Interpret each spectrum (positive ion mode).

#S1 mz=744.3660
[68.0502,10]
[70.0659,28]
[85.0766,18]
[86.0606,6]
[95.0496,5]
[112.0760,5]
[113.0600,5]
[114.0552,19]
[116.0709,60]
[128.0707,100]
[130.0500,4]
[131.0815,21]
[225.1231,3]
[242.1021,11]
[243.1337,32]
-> Low-mass fragments fit 131.0815 C5H11N2O2+, 128.0707 C6H10NO2+, 116.0709 C5H10NO2+, 114.0552 C5H8NO2+, 95.0496 C6H7O+, 86.0606 C4H8NO+, 85.0766 C4H9N2+, 70.0659 C4H8N+, 68.0502 C4H6N+. Possible markers: 70.0659 (proline immonium). Elutes at 1.7 min.

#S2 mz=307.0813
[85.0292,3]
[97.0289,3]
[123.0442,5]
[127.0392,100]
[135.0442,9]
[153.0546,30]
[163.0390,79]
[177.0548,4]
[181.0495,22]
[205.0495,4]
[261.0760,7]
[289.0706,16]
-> Low-mass fragments fit 127.0392 C6H7O3+, 123.0442 C7H7O2+. Elutes at 1.7 min.

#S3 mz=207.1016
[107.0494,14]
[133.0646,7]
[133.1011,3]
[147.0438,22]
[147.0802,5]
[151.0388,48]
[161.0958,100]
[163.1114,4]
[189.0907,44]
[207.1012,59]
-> Low-mass fragments fit 107.0494 C7H7O+. Elutes at 1.7 min.

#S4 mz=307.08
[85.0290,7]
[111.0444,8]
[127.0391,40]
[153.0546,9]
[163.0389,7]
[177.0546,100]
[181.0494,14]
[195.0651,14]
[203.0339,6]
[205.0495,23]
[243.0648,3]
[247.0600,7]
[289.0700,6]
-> Low-mass fragments fit 127.0391 C6H7O3+, 111.0444 C6H7O2+, 85.0290 C4H5O2+. Elutes at 1.6 min.

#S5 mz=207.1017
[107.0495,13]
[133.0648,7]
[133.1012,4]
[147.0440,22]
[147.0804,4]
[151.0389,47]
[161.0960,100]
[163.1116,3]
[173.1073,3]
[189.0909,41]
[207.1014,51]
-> Low-mass fragments fit 107.0495 C7H7O+. Elutes at 1.6 min.

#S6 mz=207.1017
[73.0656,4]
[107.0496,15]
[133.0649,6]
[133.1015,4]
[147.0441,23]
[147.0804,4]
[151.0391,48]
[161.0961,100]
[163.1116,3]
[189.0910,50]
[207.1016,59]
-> Low-mass fragments fit 151.0391 C8H7O3+, 133.0649 C9H9O+, 107.0496 C7H7O+. Elutes at 1.7 min.

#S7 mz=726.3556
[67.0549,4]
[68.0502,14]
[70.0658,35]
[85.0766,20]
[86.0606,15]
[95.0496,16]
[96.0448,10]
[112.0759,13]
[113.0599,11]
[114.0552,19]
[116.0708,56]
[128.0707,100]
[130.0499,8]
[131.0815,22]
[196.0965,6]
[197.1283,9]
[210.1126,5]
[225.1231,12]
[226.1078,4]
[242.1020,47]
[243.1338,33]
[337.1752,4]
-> Low-mass fragments fit 131.0815 C5H11N2O2+, 130.0499 C5H8NO3+, 128.0707 C6H10NO2+, 116.0708 C5H10NO2+, 114.0552 C5H8NO2+, 113.0599 C6H9O2+, 112.0759 C6H10NO+, 96.0448 C5H6NO+, 95.0496 C6H7O+, 86.0606 C4H8NO+, 85.0766 C4H9N2+, 70.0658 C4H8N+, 68.0502 C4H6N+. Possible markers: 70.0658 (proline immonium). Elutes at 1.7 min.

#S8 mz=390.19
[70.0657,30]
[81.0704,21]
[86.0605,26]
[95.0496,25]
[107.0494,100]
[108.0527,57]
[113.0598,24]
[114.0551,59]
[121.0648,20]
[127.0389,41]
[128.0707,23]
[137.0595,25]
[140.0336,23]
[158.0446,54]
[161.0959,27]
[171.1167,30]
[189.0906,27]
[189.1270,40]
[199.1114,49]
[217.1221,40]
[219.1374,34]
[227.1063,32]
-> Low-mass fragments fit 128.0707 C6H10NO2+, 121.0648 C8H9O+, 114.0551 C5H8NO2+, 113.0598 C6H9O2+, 107.0494 C7H7O+, 95.0496 C6H7O+, 86.0605 C4H8NO+, 81.0704 C6H9+, 70.0657 C4H8N+. Possible markers: 70.0657 (proline immonium). Elutes at 1.8 min.

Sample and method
Species: Penicillium sp.
Mass spectrometer: Q-Exactive Plus
Preparation in this study: Q-Exactive Plus, data-dependent MS2, positive mode.
Sample metadata: medium: potato dextrose broth, SPE-depleted; method: Q-Exactive Plus, ddMS2, positive mode
Dataset: Penicillium sp SPE DepletedMedia
Tags: Penicillium
